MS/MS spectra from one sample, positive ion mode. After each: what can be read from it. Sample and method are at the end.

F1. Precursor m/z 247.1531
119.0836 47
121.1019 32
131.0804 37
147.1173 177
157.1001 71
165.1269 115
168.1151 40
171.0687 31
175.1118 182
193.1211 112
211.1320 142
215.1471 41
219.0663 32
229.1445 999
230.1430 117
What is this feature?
Best ion formula, uncertain: C12H23O5+. This ion alone may not settle the call. Elutes at 178 s.

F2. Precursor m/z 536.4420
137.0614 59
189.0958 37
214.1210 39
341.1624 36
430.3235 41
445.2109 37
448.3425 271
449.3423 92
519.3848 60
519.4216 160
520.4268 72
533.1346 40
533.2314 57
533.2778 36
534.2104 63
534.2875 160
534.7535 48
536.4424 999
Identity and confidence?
Best ion formula, uncertain: C31H58N3O4+. Elutes at 178 s.

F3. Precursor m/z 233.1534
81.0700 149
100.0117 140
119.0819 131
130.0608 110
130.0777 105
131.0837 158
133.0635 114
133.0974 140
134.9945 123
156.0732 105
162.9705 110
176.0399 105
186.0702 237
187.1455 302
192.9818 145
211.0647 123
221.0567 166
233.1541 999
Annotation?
Best ion formula, uncertain: C15H21O2+. Elutes at 172 s.

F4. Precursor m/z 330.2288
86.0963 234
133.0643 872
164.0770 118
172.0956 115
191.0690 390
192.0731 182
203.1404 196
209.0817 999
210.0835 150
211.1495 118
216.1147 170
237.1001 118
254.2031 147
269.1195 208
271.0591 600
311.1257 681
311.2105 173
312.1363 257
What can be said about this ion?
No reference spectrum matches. No confident formula. Fragments with one fitting formula: 86.0963 C5H12N+. Elutes at 190 s.

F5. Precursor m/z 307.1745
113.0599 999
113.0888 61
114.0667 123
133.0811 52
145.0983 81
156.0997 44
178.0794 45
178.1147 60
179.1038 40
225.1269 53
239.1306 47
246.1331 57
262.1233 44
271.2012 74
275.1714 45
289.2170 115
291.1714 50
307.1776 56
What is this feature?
Best ion formula, uncertain: C14H27O7+. Elutes at 175 s.
Annotated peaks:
- 307.1776: C14H27O7+ (precursor)
- 113.0599: C6H9O2+

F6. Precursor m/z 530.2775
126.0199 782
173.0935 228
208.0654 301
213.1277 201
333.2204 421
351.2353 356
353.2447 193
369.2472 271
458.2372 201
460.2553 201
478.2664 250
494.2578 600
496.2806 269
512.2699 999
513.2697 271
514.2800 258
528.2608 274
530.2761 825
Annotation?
The ion is C26H44NO8S+. Elutes at 192 s.

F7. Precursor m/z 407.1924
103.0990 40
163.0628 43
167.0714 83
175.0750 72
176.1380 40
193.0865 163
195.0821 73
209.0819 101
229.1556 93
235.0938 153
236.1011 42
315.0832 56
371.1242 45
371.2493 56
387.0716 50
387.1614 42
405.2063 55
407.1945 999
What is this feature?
C22H28N2NaO4+; most likely C22H28N2O4 as [M+Na]+. No structure assigned. This ion alone may not settle the call. Elutes at 179 s.
Annotated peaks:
- 407.1945: C22H28N2NaO4+ (precursor)
- 235.0938: C11H16NaO4+
- 229.1556: C14H22NaO+
- 209.0819: C12H12NNaO+•
- 193.0865: C11H13O3+
- 175.0750: C11H11O2+
- 163.0628: C9H9NO2+•

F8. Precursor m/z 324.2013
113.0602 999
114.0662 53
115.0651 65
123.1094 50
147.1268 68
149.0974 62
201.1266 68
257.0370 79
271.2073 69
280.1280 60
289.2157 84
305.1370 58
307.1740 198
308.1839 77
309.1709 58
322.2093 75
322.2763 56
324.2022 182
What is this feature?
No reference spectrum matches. Ranked ion formulas (unconfirmed): C14H30NO7+ 0.33. Mass differences fit NH3 to 307.1740. Fragments with one fitting formula: 113.0602 C6H9O2+. Elutes at 176 s.

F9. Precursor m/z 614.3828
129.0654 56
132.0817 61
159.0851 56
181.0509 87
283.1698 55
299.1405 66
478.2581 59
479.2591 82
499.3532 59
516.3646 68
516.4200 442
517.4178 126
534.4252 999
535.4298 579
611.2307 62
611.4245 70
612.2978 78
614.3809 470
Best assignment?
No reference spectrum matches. No confident formula. Mass differences fit SO3 to 534.4252. Fragments with one fitting formula: 129.0654 C5H9N2O2+. Elutes at 206 s.

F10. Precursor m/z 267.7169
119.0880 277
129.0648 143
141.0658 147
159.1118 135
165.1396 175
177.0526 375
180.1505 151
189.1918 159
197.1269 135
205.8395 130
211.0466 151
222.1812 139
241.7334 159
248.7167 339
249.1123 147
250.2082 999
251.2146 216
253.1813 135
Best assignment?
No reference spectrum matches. No confident formula. Elutes at 186 s.

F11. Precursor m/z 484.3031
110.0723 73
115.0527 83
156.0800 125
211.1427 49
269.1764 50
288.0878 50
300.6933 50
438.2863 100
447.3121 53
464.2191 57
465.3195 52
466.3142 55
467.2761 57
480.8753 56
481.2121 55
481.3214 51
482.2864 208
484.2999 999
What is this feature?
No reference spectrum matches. No confident formula. Mass differences fit NH3 to 467.2761. Fragments with one fitting formula: 156.0800 C11H10N+. Elutes at 192 s.

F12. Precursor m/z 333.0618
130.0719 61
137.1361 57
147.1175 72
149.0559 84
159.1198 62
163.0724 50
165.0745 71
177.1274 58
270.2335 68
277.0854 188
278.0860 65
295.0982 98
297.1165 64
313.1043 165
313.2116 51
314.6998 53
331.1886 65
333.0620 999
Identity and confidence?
The ion is C12H14N4NaO4S+. This ion alone may not settle the call. Elutes at 195 s.

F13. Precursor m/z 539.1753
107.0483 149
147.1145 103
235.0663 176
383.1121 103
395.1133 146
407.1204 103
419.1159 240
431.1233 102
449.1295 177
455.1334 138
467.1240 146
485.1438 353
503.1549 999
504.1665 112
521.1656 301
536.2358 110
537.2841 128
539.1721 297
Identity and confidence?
Best ion formula, uncertain: C25H31O13+. Elutes at 196 s.
Annotated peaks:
- 539.1721: C25H31O13+ (precursor)
- 521.1656: C25H29O12+ (loss of H2O)
- 503.1549: C25H27O11+ (loss of 2 H2O)
- 485.1438: C25H25O10+ (loss of 3 H2O)
- 455.1334: C24H23O9+ (loss of CH8O4)
- 449.1295: C18H25O13+ (loss of C7H6)
- 419.1159: C17H23O12+
- 395.1133: C22H19O7+
- 107.0483: C7H7O+

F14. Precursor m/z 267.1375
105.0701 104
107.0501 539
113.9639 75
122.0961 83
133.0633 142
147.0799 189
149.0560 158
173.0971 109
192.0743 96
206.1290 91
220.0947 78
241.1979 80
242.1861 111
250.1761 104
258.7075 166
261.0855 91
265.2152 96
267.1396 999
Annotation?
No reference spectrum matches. No confident formula. Fragments with one fitting formula: 122.0961 C8H12N+, 105.0701 C8H9+. Elutes at 204 s.

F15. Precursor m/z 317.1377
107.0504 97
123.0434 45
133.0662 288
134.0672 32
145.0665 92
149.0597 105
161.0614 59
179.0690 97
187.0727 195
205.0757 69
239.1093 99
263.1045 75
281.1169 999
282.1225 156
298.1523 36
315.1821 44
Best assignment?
C18H21O5+; most likely C18H20O5 as [M+H]+. No structure assigned. A better scan would help confirm this. Elutes at 169 s.
Annotated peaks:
- 281.1169: C18H17O3+ (loss of 2 H2O)
- 149.0597: C9H9O2+
- 123.0434: C7H7O2+

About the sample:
Mass spectrometer: maXis
This injection: run type: pooled QC
Data set: CalTech murine model autism study
